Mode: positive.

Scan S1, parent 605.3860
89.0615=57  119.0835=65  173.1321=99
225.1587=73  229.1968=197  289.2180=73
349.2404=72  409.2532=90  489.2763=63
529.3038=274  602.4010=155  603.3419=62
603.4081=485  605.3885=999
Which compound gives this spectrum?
The ion is C29H58NaO11+. Another ion of the same compound would help confirm this. RT = 5.9 min

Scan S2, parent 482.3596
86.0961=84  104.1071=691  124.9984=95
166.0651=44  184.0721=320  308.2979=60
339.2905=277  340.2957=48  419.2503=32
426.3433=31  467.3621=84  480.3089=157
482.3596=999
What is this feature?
Probably LPC O-16:0, C24H52NO6P, as [M+H]+. RT = 6.0 min

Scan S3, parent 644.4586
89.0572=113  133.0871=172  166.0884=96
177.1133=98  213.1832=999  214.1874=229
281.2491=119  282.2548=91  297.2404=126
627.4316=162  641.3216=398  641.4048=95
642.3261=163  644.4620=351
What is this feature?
The ion is C31H66NO12+. A better scan would help confirm this. RT = 5.9 min

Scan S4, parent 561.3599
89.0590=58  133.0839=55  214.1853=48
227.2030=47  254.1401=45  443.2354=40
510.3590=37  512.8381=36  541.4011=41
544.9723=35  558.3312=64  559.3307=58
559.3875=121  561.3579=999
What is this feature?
The ion is C27H54NaO10+. Another ion of the same compound would help confirm this. RT = 5.9 min

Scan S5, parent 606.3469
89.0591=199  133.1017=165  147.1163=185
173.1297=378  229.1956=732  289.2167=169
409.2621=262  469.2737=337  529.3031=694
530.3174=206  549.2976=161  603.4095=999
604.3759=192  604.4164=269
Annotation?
Ion formula probably C29H52NO12+. A better scan would help confirm this. RT = 6.0 min

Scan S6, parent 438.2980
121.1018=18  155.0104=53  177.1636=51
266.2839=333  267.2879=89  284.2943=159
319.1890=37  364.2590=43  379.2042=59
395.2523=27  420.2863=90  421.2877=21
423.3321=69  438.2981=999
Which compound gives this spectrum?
Tentatively the lipid LPE O-16:1 (C21H44NO6P, [M+H]+). (p = 0.57). RT = 6.0 min.
Fragment ions: m/z 121.1018 C9H13+ | m/z 155.0104 C3H8O5P+ | m/z 177.1636 C13H21+ | m/z 266.2839 C18H36N+ | m/z 284.2943 C18H38NO+ | m/z 420.2863 C21H43NO5P+ (loss of H2O) | m/z 438.2981 C21H45NO6P+ precursor

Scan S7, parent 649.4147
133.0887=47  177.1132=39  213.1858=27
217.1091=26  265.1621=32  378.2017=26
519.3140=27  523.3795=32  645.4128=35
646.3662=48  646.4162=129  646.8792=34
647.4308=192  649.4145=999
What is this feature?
Ion formula probably C31H62NaO12+. Another ion of the same compound would help confirm this. RT = 5.9 min

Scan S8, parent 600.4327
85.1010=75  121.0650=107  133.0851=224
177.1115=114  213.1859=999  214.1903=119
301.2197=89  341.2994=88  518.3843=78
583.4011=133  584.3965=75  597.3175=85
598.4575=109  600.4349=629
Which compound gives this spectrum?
By mass alone: 121.0650 C8H9O+, 85.1010 C6H13+. RT = 5.9 min

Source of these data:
Species: Homo sapiens
MS platform: maXis
Study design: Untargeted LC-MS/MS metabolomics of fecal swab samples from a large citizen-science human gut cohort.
Clinical group: unhealthy (not otherwise specified)
Material: feces
Extract: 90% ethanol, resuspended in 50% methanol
Project: AmericanGut3K dataset
Repository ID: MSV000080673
